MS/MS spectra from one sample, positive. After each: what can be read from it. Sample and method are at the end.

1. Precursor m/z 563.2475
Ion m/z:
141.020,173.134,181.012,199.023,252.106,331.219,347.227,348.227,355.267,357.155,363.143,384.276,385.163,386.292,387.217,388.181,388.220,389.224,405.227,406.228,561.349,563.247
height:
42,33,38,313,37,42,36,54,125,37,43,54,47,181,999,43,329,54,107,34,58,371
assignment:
C6H5O4+,-,-,-,-,-,-,-,-,-,-,-,C20H26NaO6+,-,C21H32NaO5+,-,-,-,-,-,-,C27H40NaO11+ (precursor)
ID: Ion C27H40NaO11+, likely [M+Na]+ of C27H40O11; structure open. Confidence 0.90. Elutes at 246 s.
Possible structures for C27H40O11 [M+Na]+ (probability): Tetrahydroaldosterone-3-glucuronide, CC12CCC(OC3OC(C(=O)O)C(O)C(O)C3O)CC1CCC1C2C2CC3(C(O)O2)C(C(=O)CO)CCC13 (0.15); CC12CCC(O)CC1CCC1C2C(=O)CC2(C)C1CCC2(O)C(=O)COC1OC(C(=O)O)C(O)C(O)C1O (0.12); other (0.73)

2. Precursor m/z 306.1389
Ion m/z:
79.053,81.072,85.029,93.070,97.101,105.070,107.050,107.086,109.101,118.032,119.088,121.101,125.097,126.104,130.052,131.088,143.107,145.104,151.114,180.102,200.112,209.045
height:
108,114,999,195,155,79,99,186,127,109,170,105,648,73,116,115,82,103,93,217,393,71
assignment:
C6H7+,C6H9+,C4H5O2+,C7H9+,C7H13+,C8H9+,C7H7O+,C8H11+,C8H13+,C4H8NOS+,-,C9H13+,C8H13O+,-,C5H8NO3+,C10H11+,C8H15O2+,-,C10H15O+,C10H14NO2+,C10H18NOS+,-
ID: Ion C13H24NO5S+, likely [M+H]+ of C13H23NO5S; structure open. Confidence 0.86. Elutes at 250 s.

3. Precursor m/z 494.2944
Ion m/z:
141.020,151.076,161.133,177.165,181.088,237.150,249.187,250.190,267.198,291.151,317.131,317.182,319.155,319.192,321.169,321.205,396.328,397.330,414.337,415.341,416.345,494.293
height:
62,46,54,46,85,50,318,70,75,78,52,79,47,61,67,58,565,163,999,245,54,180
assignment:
C6H5O4+,C9H11O2+,C12H17+,C13H21+,C10H13O3+,C14H21O3+,C16H25O2+,-,C16H27O3+,-,-,C16H29O4S+,C18H23O5+,C19H27O4+,C18H25O5+,C19H29O4+,C27H42NO+,-,C27H44NO2+,-,-,C27H44NO5S+ (precursor)
ID: Ion C27H44NO5S+, likely [M+H]+ of C27H43NO5S; structure open. Another ion of the same compound would help confirm this. Confidence 0.71. Elutes at 253 s.

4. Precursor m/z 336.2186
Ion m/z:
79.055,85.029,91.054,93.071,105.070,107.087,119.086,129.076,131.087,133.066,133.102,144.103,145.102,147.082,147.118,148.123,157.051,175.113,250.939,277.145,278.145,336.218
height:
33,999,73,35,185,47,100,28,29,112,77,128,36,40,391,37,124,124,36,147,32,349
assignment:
-,C4H5O2+,C7H7+,-,C8H9+,C8H11+,C9H11+,-,-,C9H9O+,C10H13+,C7H14NO2+,-,C10H11O+,C11H15+,-,C7H9O4+,C12H15O+,-,C16H21O4+,-,C19H30NO4+ (precursor)
ID: Tentatively the lipid CAR 12:4 (C19H29NO4, [M+H]+). Confidence 0.63. Elutes at 254 s.

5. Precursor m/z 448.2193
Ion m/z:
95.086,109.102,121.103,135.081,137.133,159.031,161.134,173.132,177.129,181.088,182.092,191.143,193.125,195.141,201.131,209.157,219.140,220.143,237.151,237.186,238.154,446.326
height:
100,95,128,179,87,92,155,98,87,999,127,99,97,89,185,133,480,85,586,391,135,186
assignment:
C7H11+,C8H13+,C9H13+,C9H11O+,C10H17+,C6H7O5+,C12H17+,C13H17+,C12H17O+,C10H13O3+,-,C13H19O+,C12H17O2+,C12H19O2+,C14H17O+,C13H21O2+,C14H19O2+,-,C14H21O3+,C15H25O2+,-,-
ID: Best ion formula, uncertain: C20H34NO10+. Confidence 0.54. Elutes at 256 s.

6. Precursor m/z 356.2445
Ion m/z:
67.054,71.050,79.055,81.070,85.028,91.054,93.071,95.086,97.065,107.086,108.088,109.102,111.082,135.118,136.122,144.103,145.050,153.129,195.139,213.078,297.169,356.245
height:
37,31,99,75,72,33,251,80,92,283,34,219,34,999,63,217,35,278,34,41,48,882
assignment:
-,-,C6H7+,C6H9+,C4H5O2+,-,C7H9+,C7H11+,C6H9O+,C8H11+,-,C8H13+,-,C10H15+,-,C7H14NO2+,-,C10H17O+,-,C10H13O5+,C16H25O5+,C19H34NO5+ (precursor)
ID: Ion C19H34NO5+, likely [M+H]+ of C19H33NO5; structure open. Confidence 0.71. Elutes at 259 s.

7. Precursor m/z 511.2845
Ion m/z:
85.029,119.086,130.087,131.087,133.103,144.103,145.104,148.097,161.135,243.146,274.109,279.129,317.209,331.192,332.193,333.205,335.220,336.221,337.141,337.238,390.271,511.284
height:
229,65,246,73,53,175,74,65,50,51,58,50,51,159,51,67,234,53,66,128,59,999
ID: Small ions: 148.097 C6H14NO3+. Elutes at 261 s.

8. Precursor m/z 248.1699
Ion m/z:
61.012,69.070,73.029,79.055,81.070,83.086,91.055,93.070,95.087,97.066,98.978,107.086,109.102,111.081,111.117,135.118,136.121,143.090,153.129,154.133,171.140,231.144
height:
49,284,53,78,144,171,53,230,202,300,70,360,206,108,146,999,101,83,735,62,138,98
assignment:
C2H5S+,C5H9+,C3H5O2+,C6H7+,C6H9+,C6H11+,C7H7+,C7H9+,C7H11+,C6H9O+,-,C8H11+,C8H13+,C7H11O+,C8H15+,C10H15+,-,C8H15S+,C10H17O+,-,C10H19O2+,C12H23O2S+
ID: Ion formula C12H26NO2S+; adduct and structure open. A better scan would help confirm this. Confidence 0.92. Elutes at 262 s.

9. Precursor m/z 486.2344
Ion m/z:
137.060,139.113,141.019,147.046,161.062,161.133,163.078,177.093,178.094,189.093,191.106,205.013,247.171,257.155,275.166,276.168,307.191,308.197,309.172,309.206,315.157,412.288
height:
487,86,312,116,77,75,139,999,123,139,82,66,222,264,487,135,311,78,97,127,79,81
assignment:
C8H9O2+,C9H15O+,C6H5O4+,C9H7O2+,C10H9O2+,C12H17+,C10H11O2+,C11H13O2+,-,C12H13O2+,C12H15O2+,-,C16H23O2+,C17H21O2+,C17H23O3+,-,C18H27O4+,-,C17H25O5+,C18H29O4+,-,-
ID: Ion C23H36NO10+, likely [M+NH4]+ of C23H32O10; structure open. Confidence 0.71. Elutes at 262 s.

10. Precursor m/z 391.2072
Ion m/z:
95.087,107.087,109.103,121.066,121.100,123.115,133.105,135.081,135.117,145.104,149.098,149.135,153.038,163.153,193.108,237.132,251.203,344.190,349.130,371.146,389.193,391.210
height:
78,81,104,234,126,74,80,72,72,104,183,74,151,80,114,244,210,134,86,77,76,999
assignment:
C7H11+,C8H11+,C8H13+,C8H9O+,-,-,-,-,-,C11H13+,C10H13O+,C11H17+,-,-,C8H17O5+,C10H21O6+,C16H27O2+,-,-,-,-,C20H32NaO6+ (precursor)
ID: Best ion formula, uncertain: C20H32NaO6+. A better scan would help confirm this. Confidence 0.61. Elutes at 263 s.

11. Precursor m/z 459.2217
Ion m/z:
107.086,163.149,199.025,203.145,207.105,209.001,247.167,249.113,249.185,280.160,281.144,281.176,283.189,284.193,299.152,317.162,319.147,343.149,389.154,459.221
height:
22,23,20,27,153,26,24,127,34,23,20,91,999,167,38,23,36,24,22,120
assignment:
-,-,-,-,C12H15O3+,-,-,-,-,-,-,-,C14H28NaO4+,-,-,-,-,-,-,C20H36NaO10+ (precursor)
ID: Ion C20H36NaO10+, likely [M+Na]+ of C20H36O10; structure open. Confidence 0.78. Elutes at 268 s.

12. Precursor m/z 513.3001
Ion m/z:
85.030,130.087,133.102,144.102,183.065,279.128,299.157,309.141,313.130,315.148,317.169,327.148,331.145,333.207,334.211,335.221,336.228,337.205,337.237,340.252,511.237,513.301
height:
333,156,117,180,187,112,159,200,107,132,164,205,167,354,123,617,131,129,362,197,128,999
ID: Small ions: 85.030 C4H5O2+. Elutes at 269 s.

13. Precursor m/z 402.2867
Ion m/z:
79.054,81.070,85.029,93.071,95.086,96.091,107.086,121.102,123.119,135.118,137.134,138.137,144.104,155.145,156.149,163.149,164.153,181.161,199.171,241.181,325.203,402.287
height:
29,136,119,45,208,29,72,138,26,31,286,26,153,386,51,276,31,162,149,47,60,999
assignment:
C6H7+,C6H9+,C4H5O2+,C7H9+,C7H11+,-,C8H11+,C9H13+,C9H15+,C10H15+,C10H17+,-,C7H14NO2+,C10H19O+,-,C12H19+,-,C12H21O+,C12H23O2+,C14H25O3+,C18H29O5+,C21H40NO6+ (precursor)
ID: Ion C21H40NO6+, likely [M+H]+ of C21H39NO6; structure open. Confidence 0.89. Elutes at 273 s.

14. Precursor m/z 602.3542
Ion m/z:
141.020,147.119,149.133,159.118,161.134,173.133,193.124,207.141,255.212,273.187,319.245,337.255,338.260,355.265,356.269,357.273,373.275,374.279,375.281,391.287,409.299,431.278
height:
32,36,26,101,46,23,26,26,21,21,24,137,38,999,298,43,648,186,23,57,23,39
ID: Ion C30H52NO11+, likely [M+NH4]+ of C30H48O11; structure open. Elutes at 274 s.

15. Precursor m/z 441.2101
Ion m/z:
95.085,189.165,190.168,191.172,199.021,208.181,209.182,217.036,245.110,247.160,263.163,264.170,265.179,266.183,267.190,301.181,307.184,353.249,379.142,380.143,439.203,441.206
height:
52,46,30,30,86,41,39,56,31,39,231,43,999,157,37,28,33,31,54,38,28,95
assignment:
-,C14H21+,-,-,-,-,-,C8H9O7+,-,-,-,-,C14H26NaO3+,-,-,-,-,-,-,-,-,-
ID: Ion C20H34NaO9+, likely [M+Na]+ of C20H34O9; structure open. Confidence 0.88. Elutes at 278 s.

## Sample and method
Organism or sample type: Homo sapiens
Mass spectrometer: impact
Method: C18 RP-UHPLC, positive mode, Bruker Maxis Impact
Material: Urine
Clinical group: type 1 diabetes
Title: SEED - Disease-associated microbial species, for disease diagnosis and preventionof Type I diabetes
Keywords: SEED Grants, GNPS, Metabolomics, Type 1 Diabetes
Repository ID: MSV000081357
